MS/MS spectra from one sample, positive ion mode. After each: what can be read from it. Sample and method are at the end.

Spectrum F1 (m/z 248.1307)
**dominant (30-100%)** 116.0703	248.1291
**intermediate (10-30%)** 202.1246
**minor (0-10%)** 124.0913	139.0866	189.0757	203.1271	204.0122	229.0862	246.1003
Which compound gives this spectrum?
Composition C14H18NO3+; not identified further. This scan alone may not settle the call. Elutes at 3.9 min.

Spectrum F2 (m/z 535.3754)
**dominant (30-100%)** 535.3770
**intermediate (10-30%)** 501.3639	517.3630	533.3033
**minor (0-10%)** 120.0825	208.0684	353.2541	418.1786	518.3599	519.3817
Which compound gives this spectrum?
Precursor loses H2O to 517.3630. No formula scored well. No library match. Elutes at 4.0 min.

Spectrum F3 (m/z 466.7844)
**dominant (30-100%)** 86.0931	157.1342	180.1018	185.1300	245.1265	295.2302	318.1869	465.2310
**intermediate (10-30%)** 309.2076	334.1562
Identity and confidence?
By mass alone: 157.1342 C8H17N2O+. No formula scored well. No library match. Elutes at 4.0 min.

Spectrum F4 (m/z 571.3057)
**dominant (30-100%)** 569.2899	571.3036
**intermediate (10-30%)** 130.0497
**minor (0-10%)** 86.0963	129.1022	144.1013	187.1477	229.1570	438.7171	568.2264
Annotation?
By mass alone: 130.0497 C5H8NO3+, 86.0963 C5H12N+. No formula scored well. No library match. Elutes at 4.2 min.

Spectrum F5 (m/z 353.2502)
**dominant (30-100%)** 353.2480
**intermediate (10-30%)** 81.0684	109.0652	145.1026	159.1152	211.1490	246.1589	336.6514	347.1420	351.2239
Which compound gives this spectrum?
Ion formula probably C24H33O2+. This scan alone may not settle the call. Elutes at 4.4 min.

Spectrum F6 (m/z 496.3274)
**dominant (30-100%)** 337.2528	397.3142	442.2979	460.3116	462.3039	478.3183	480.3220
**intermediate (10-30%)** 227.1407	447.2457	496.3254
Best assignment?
Ion formula probably C27H46NO7+. Elutes at 4.9 min.

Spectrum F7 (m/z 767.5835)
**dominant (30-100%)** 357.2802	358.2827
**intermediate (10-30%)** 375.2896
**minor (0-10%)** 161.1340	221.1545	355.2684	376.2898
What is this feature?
Ion formula probably C48H79O7+. This ion alone may not settle the call. Confidence 0.67. Elutes at 5.9 min.
Peak formulas, by exact mass: m/z 375.2896 C24H39O3+; m/z 357.2802 C24H37O2+; m/z 221.1545 C14H21O2+

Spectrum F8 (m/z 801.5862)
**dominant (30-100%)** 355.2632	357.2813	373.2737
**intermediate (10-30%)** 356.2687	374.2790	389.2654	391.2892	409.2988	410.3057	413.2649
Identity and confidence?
Ion formula probably C48H81O9+. Confidence 0.54. Elutes at 6.0 min.
Peak formulas, by exact mass: m/z 410.3057 C24H42O5+•; m/z 373.2737 C24H37O3+; m/z 357.2813 C24H37O2+; m/z 355.2632 C24H35O2+

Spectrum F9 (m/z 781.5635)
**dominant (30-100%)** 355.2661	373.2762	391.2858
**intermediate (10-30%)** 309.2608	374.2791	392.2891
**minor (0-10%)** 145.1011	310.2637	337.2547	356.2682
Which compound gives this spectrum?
Composition C48H77O8+; not identified further. This scan alone may not settle the call. Confidence 0.98. Elutes at 6.3 min.
Peak formulas, by exact mass: m/z 391.2858 C24H39O4+; m/z 373.2762 C24H37O3+; m/z 337.2547 C24H33O+; m/z 145.1011 C11H13+

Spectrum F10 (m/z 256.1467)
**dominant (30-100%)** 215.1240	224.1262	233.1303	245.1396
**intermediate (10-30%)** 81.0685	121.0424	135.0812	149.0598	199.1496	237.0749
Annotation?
By mass alone: 135.0812 C9H11O+. No formula scored well. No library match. Elutes at 6.5 min.

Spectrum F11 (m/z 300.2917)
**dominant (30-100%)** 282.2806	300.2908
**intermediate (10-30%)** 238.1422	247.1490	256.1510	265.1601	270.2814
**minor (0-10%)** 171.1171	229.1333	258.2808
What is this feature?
Ion formula probably C18H38NO2+. Elutes at 6.7 min.

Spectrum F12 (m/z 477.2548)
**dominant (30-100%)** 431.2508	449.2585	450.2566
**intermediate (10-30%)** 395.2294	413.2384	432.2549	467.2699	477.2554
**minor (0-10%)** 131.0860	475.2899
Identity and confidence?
Precursor loses CO to 449.2585, CH2O2 + H2O to 413.2384. By mass alone: 131.0860 C10H11+. No formula scored well. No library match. Elutes at 6.7 min.

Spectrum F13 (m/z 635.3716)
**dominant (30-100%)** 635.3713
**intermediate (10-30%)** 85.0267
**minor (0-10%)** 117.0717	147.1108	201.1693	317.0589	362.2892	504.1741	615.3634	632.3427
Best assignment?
Precursor loses HF to 615.3634. No formula scored well. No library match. Elutes at 7.1 min.

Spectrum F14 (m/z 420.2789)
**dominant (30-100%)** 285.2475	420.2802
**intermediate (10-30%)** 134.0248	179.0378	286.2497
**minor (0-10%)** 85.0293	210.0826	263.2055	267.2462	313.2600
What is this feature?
Likely formula C21H41NO5S ([M+H]+, ion C21H42NO5S+). This scan alone may not settle the call. Confidence 0.74. Elutes at 7.2 min.
Candidates for C21H41NO5S [M+H]+, with the chance of each: 11% CCCCCCCCCCCCCC(=O)OCC(O)CSCC(NC)C(=O)O (in silico); 89% something else
Peak formulas, by exact mass: m/z 420.2802 C21H42NO5S+ (precursor); m/z 263.2055 C14H31O2S+ (loss of C7H11NO3); m/z 179.0378 C6H11O4S+; m/z 134.0248 C7H4NO2+; m/z 85.0293 C4H5O2+

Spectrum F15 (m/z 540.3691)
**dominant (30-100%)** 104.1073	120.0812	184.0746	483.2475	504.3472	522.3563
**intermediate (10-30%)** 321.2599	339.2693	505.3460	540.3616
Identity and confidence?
Precursor loses H2O to 522.3563, 2 H2O to 504.3472. By mass alone: 120.0812 C8H10N+, 104.1073 C5H14NO+. No formula scored well. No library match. Elutes at 7.3 min.

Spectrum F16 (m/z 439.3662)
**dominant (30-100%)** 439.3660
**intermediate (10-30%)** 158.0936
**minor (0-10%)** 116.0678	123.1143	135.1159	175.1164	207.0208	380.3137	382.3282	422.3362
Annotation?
Probably FA 18:1 amide of arginine, C24H46N4O3, as [M+H]+. Elutes at 7.5 min.

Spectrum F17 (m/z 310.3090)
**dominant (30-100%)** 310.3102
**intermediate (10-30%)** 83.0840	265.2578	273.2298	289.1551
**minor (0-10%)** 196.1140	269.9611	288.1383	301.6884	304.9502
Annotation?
Ion formula probably C20H40NO+. This scan alone may not settle the call. Elutes at 7.8 min.

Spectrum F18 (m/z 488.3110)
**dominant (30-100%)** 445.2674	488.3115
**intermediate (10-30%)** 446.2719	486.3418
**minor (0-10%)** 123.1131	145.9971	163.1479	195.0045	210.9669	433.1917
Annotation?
Composition C23H48NNaO6P+; not identified further. This scan alone may not settle the call. Elutes at 8.7 min.

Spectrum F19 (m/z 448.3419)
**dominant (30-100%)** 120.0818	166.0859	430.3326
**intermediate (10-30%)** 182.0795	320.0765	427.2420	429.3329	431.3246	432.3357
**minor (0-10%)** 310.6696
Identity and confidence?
Ion formula probably C27H46NO4+. Confidence 0.82. Elutes at 8.7 min.
Peak formulas, by exact mass: m/z 430.3326 C27H44NO3+ (loss of H2O); m/z 166.0859 C9H12NO2+; m/z 120.0818 C8H10N+

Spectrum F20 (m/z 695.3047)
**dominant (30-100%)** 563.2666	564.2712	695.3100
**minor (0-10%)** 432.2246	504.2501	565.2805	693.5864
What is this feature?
Likely formula C39H42N4O8 ([M+H]+, ion C39H43N4O8+). Confidence 0.75. Elutes at 8.8 min.
Candidates for C39H42N4O8 [M+H]+, with the chance of each: 41% C=Cc1c(C)c2cc3[nH]c(cc4nc(cc5nc(cc1[nH]2)C(C)=C5CCC(=O)OC1OC(CO)C(O)C1O)C(CCC(=O)O)=C4C)c(C)c3C=C; 3% C=CC1=C(C)C2=CC3=NC(=CC4=NC(=CC5=NC(=CC1=N2)C(C)=C5CC)C(C)=C4CCC(=O)O)C(CCC(=O)OC1OCC(O)C(O)C1O)=C3C (in silico); 56% something else
Peak formulas, by exact mass: m/z 695.3100 C39H43N4O8+ (precursor); m/z 563.2666 C34H35N4O4+ (loss of C5H8O4); m/z 504.2501 C29H34N3O5+ (loss of C10H9NO3)

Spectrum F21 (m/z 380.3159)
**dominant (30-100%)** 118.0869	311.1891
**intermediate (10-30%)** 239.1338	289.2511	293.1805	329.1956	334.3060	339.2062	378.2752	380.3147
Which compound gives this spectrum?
A weak lead: FA 18:2 amide of valine, C23H41NO3, [M+H]+. Elutes at 9.6 min.

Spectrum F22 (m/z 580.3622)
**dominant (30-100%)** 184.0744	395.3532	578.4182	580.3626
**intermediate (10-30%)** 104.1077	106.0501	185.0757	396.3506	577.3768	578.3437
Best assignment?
Composition C28H55NO9P+; not identified further. Likely class: Glycerophospholipids. Confidence 0.96. Elutes at 9.6 min.
Peak formulas, by exact mass: m/z 580.3626 C28H55NO9P+ (precursor); m/z 395.3532 C25H47O3+ (loss of C3H8NO6P); m/z 184.0744 C5H15NO4P+; m/z 106.0501 C3H8NO3+; m/z 104.1077 C5H14NO+

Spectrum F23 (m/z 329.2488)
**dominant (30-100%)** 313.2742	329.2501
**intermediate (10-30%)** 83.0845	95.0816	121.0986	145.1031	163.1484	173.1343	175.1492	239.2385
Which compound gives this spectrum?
Ion formula probably C22H33O2+. Elutes at 9.7 min.

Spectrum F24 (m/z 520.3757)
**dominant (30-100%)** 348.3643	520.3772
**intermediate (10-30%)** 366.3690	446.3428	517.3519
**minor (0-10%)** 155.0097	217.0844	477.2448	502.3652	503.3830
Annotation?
Ion formula probably C27H55NO6P+. This scan alone may not settle the call. Elutes at 9.7 min.

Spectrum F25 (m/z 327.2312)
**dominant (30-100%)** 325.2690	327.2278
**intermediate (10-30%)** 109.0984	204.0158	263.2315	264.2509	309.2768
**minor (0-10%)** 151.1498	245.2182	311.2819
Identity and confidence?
Composition C20H32NaO2+; not identified further. This ion alone may not settle the call. Elutes at 9.8 min.

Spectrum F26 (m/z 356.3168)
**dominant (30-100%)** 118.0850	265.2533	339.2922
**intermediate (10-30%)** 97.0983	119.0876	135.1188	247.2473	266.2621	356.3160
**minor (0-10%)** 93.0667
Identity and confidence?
Composition C21H42NO3+; not identified further. Elutes at 10.0 min.

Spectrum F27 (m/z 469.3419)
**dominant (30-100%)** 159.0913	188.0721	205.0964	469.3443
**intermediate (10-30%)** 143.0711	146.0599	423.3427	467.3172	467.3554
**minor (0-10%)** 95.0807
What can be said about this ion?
Probably FA 18:1 amide of tryptophan, C29H44N2O3, as [M+H]+. Confidence 0.75. Elutes at 10.1 min.
Peak formulas, by exact mass: m/z 469.3443 C29H45N2O3+ (precursor); m/z 205.0964 C11H13N2O2+; m/z 188.0721 C11H10NO2+; m/z 159.0913 C10H11N2+; m/z 146.0599 C9H8NO+; m/z 143.0711 C7H11O3+

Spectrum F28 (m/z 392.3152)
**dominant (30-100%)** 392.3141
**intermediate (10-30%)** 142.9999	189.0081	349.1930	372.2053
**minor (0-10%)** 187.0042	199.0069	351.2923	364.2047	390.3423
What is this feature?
Composition C22H43NNaO3+; not identified further. This ion alone may not settle the call. Elutes at 10.4 min.

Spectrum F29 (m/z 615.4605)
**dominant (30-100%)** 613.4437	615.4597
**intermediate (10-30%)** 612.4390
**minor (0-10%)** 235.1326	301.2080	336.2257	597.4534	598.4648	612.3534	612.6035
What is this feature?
Ion formula probably C36H64NaO6+. Elutes at 10.4 min.

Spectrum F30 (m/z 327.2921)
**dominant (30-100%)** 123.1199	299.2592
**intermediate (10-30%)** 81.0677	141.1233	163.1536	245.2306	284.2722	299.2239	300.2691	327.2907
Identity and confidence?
Ion formula probably C20H39O3+. This scan alone may not settle the call. Some main peaks are unassigned, so the spectrum may be mixed. Elutes at 10.7 min.

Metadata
Species: Mus musculus
MS platform: maXis
Preparation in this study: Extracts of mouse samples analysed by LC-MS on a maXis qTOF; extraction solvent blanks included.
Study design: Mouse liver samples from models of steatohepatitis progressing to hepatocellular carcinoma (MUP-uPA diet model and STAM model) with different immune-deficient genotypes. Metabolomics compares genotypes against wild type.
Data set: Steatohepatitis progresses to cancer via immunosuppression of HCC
Tags: HCC, NAFLD, NASH
Accession: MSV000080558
